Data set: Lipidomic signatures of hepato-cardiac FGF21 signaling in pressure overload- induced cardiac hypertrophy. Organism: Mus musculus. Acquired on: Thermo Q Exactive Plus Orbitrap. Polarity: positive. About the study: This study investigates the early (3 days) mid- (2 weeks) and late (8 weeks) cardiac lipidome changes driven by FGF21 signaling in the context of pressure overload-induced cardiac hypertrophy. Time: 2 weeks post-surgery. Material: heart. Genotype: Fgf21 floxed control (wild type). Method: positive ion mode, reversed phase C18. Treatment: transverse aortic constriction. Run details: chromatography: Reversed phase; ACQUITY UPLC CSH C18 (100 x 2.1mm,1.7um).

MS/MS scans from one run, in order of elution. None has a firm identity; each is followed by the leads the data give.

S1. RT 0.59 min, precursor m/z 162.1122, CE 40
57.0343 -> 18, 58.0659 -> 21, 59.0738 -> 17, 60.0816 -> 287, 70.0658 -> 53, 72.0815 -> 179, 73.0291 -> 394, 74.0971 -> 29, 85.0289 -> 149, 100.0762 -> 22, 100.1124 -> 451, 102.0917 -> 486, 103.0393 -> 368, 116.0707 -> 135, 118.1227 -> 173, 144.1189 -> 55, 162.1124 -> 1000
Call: Neutral losses: CO2 to 118.1227, C3H9N to 103.0393, C2H4O2 to 102.0917. The ion is C7H16NO3+. A better scan would help confirm this. The spectrum may be mixed.

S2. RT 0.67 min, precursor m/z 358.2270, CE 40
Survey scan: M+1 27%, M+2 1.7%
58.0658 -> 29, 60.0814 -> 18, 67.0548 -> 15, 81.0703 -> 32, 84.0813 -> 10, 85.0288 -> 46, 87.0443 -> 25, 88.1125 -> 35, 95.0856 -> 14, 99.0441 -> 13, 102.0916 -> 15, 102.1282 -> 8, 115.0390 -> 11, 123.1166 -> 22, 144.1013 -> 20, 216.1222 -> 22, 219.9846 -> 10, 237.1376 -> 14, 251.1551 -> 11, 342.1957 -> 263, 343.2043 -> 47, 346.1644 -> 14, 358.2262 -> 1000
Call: Fragments with one fitting formula: 88.1125 C5H14N+, 85.0288 C4H5O2+, 81.0703 C6H9+.

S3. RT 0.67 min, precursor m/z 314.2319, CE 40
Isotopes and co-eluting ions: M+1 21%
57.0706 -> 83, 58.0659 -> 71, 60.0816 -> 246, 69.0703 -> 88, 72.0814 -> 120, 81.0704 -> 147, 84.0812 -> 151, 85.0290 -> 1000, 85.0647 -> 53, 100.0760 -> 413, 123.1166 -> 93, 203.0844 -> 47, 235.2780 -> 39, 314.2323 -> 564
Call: Fragment formulas: 100.0760 C5H10NO+, 85.0290 C4H5O2+, 84.0812 C5H10N+, 60.0816 C3H10N+. The ion is C17H32NO4+.

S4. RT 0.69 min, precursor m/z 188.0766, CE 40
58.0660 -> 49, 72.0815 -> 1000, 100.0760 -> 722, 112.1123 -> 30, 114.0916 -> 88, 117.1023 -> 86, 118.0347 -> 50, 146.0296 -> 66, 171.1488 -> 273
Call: Fragments with one fitting formula: 117.1023 C5H13N2O+, 72.0815 C4H10N+. Ranked ion formulas (unconfirmed): C5H10N5O3+ 0.13. The spectrum may be mixed.

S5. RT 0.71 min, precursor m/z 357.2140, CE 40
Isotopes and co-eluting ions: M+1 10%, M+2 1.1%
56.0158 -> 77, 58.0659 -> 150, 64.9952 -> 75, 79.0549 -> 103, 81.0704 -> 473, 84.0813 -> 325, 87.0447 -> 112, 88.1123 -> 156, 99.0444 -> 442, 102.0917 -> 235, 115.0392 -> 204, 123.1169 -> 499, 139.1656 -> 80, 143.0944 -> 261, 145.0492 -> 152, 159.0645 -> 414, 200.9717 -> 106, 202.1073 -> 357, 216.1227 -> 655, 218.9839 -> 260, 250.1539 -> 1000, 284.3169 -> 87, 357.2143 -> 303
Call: Fragments with one fitting formula: 123.1169 C9H15+, 84.0813 C5H10N+, 81.0704 C6H9+.

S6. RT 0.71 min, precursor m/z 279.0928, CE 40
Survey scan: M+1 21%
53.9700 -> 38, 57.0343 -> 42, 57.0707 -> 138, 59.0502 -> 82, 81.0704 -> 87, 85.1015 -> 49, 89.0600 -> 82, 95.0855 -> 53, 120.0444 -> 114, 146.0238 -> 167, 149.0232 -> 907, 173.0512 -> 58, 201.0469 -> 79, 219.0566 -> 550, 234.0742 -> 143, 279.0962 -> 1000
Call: Ion formula probably C18H16OP+. Some main peaks are unassigned, so the spectrum may be mixed.

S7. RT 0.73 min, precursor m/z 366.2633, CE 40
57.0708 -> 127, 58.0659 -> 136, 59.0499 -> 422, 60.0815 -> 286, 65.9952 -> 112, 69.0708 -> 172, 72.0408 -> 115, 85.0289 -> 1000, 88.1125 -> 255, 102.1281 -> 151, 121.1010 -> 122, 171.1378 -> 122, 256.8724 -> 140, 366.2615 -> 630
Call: Fragments with one fitting formula: 85.0289 C4H5O2+, 60.0815 C3H10N+, 59.0499 C3H7O+. The spectrum may be mixed.

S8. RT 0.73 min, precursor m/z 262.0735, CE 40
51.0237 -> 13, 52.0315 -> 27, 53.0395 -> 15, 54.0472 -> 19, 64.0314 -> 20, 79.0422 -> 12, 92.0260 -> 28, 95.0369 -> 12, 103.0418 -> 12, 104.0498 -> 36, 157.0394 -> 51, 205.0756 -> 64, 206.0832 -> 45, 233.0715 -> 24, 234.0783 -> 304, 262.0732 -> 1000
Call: Fragments with one fitting formula: 104.0498 C7H6N+, 53.0395 C4H5+.

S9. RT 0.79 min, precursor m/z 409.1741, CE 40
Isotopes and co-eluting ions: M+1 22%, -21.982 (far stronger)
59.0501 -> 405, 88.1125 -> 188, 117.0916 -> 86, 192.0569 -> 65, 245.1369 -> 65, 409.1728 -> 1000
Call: Ion formula probably C21H26N2NaO5+. This ion alone may not settle the call.

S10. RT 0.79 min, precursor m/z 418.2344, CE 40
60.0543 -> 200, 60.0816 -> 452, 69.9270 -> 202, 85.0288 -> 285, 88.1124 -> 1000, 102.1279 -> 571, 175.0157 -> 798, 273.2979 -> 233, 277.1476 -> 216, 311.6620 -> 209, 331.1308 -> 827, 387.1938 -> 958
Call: Neutral losses: CH5N to 387.1938. Fragments with one fitting formula: 102.1279 C6H16N+, 88.1124 C5H14N+, 60.0816 C3H10N+. Ranked ion formulas (unconfirmed): C20H37NO6P+ 0.62. Top candidate: [M+H]+ of C20H36NO6P. The spectrum may be mixed.

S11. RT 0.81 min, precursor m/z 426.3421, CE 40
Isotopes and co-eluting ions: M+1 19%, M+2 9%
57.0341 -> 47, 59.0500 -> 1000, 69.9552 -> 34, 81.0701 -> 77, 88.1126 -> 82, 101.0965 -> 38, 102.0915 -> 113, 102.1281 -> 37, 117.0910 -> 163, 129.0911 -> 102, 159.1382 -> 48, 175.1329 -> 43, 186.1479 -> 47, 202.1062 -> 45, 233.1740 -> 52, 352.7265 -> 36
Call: Fragments with one fitting formula: 88.1126 C5H14N+, 81.0701 C6H9+, 59.0500 C3H7O+.

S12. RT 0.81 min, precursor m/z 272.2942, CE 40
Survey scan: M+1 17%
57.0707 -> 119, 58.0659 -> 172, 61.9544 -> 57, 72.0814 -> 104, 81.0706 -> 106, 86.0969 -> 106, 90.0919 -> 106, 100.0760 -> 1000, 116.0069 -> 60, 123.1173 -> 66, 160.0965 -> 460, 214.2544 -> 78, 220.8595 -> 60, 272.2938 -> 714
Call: Ion formula probably C17H38NO+.

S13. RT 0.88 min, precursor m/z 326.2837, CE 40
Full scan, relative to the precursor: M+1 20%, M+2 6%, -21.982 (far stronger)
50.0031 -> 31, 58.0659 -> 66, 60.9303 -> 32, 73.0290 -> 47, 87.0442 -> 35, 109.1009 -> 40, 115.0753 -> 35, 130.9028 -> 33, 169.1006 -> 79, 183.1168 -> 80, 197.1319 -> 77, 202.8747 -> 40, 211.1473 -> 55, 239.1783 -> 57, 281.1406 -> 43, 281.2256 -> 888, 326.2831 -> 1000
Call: Fragments with one fitting formula: 73.0290 C3H5O2+, 58.0659 C3H8N+.

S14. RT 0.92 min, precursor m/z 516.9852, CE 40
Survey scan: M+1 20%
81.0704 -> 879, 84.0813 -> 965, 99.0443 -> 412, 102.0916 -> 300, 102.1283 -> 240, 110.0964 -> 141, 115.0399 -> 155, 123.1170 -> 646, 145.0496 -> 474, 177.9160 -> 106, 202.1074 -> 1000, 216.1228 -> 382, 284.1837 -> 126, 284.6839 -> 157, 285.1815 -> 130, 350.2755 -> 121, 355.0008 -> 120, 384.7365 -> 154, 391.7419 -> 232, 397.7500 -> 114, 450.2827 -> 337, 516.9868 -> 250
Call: Fragments with one fitting formula: 123.1170 C9H15+, 84.0813 C5H10N+, 81.0704 C6H9+.

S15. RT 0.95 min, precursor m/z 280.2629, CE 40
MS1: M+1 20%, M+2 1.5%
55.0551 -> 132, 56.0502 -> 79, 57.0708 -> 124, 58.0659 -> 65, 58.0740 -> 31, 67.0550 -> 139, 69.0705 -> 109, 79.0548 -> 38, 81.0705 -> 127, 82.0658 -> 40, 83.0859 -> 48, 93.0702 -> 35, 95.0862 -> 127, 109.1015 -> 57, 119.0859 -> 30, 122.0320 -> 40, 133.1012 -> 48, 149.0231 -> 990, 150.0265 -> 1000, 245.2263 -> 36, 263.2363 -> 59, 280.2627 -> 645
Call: Assigned ions: 95.0862 C7H11+, 81.0705 C6H9+, 67.0550 C5H7+, 55.0551 C4H7+. Ion formula probably C18H34NO+. Some main peaks are unassigned, so the spectrum may be mixed.

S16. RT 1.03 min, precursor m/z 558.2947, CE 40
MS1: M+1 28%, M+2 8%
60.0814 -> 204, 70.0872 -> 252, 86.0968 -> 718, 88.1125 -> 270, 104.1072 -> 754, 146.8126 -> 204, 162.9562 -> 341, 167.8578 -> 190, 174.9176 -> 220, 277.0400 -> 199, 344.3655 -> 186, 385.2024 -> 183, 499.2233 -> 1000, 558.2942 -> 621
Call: Neutral losses: C3H9N to 499.2233. Likely the lipid LPC 18:2 (C26H50NO7P, [M+K]+).

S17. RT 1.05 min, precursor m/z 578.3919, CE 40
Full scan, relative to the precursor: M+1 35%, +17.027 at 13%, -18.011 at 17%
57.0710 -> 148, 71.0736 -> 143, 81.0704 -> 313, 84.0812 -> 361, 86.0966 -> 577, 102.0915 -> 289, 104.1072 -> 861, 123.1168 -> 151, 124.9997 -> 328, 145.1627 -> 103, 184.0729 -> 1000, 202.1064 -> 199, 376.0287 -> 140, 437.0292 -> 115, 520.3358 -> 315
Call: Fragments with one fitting formula: 104.1072 C5H14NO+, 86.0966 C5H12N+, 84.0812 C5H10N+.

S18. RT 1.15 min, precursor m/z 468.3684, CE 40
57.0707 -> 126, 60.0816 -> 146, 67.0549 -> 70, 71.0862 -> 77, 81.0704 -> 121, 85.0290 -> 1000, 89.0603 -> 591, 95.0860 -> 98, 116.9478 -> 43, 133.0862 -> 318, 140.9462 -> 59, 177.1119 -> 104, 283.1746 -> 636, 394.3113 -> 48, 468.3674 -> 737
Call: Likely the lipid CAR 20:2;O (C27H49NO5, [M+H]+). The spectrum may be mixed.

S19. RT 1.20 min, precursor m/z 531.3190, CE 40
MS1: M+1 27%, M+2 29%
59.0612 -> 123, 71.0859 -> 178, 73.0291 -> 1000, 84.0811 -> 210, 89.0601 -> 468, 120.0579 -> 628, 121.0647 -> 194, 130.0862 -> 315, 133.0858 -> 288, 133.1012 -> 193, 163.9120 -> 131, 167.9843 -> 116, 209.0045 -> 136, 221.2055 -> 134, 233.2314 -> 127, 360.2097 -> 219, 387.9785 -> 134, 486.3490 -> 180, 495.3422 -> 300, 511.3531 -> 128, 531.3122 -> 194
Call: Neutral losses: HCl to 495.3422. Fragments with one fitting formula: 89.0601 C4H9O2+, 84.0811 C5H10N+, 73.0291 C3H5O2+.
